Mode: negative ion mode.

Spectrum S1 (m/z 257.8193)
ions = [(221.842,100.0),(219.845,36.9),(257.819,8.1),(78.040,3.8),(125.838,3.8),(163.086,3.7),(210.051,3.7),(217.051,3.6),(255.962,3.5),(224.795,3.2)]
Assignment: Likely inorganic or metal-containing ion. Estimated probability 0.65. RT = 1076 s Collision energy 25.

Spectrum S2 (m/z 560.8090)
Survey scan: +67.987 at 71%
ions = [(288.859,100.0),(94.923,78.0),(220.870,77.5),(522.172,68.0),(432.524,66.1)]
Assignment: Likely inorganic or metal-containing ion. Estimated probability 0.65. RT = 1052 s Collision energy 25.

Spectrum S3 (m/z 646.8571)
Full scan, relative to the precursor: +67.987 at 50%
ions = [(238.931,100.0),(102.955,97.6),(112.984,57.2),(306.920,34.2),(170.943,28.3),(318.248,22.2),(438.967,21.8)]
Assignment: Likely inorganic or metal-containing ion. Estimated probability 0.80. RT = 1056 s Collision energy 25.

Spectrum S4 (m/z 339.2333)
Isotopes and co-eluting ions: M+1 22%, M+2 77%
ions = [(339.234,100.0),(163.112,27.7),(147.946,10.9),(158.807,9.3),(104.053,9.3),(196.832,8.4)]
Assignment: Tentative composition C23H31O2-. RT = 1072 s Collision energy 25.

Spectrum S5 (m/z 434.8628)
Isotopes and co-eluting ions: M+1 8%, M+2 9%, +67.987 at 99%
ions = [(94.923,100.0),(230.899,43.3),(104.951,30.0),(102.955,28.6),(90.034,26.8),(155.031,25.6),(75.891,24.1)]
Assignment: Likely inorganic or metal-containing ion. Estimated probability 0.80. RT = 1042 s Collision energy 25.

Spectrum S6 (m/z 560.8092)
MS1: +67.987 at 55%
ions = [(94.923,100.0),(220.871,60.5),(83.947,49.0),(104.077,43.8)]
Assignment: Likely inorganic or metal-containing ion. Estimated probability 0.65. RT = 1101 s Collision energy 25.

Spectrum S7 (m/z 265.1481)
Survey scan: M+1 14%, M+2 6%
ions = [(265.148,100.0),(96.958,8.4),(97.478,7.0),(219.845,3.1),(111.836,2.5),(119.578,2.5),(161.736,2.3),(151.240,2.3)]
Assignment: Likely inorganic or metal-containing ion. This scan alone may not settle the call. Estimated probability 0.78. RT = 1087 s Collision energy 25.

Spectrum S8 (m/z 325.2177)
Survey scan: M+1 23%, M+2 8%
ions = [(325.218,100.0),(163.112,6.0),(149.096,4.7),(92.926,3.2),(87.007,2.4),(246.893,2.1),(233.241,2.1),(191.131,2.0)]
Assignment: The ion is C22H29O2-. This scan alone may not settle the call. RT = 1067 s Collision energy 25.

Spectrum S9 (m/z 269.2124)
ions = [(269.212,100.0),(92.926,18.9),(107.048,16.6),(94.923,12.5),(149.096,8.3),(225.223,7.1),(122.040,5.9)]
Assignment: Tentative composition C16H29O3-. The call may need more than this one scan. The spectrum may be mixed. RT = 1053 s Collision energy 25.

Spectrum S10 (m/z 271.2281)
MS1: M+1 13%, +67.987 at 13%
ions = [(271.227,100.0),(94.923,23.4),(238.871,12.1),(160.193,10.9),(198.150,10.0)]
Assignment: Tentative composition C16H31O3-. RT = 1047 s Collision energy 25.

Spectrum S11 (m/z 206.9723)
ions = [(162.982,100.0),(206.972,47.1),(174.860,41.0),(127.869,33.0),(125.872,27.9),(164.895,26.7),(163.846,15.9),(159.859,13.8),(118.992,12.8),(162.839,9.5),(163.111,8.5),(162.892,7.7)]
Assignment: Likely inorganic or metal-containing ion. Estimated probability 0.80. RT = 1088 s Collision energy 25.

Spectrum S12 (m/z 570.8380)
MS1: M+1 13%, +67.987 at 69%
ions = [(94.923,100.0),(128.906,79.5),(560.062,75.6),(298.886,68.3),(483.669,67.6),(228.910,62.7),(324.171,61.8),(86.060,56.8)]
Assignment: Likely inorganic or metal-containing ion. Estimated probability 0.65. RT = 1072 s Collision energy 25.

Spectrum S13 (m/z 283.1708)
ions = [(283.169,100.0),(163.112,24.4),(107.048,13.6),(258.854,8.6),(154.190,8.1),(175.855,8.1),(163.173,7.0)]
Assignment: Tentative composition C19H23O2-. The spectrum may be mixed. RT = 1066 s Collision energy 25.

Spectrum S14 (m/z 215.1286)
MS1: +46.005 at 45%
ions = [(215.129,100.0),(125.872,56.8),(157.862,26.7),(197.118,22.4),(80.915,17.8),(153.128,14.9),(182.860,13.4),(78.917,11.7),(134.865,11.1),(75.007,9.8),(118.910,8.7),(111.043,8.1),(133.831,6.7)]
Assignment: Tentative composition C11H19O4-. The call may need more than this one scan. RT = 1044 s Collision energy 25.

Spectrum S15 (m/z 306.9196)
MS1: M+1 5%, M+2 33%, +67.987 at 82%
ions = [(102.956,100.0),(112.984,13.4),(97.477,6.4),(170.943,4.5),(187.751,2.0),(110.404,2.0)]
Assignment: Likely inorganic or metal-containing ion. Estimated probability 0.80. RT = 1041 s Collision energy 25.

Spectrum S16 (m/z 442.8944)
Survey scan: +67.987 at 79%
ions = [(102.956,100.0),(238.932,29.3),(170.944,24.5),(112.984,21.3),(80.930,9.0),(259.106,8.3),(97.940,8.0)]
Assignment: Likely inorganic or metal-containing ion. Estimated probability 0.80. RT = 1087 s Collision energy 25.

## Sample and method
Source: Homo sapiens
Instrument: Thermo Q Exactive Orbitrap
Sample: blank or medium control
Genotype: control shRNA (shNC)
Medium: DMEM with 10% fetal bovine serum
Strain: RCC4
Extract: methanol-chloroform lipid extraction
Method: negative ion mode
Material: renal cancer cells
Dataset: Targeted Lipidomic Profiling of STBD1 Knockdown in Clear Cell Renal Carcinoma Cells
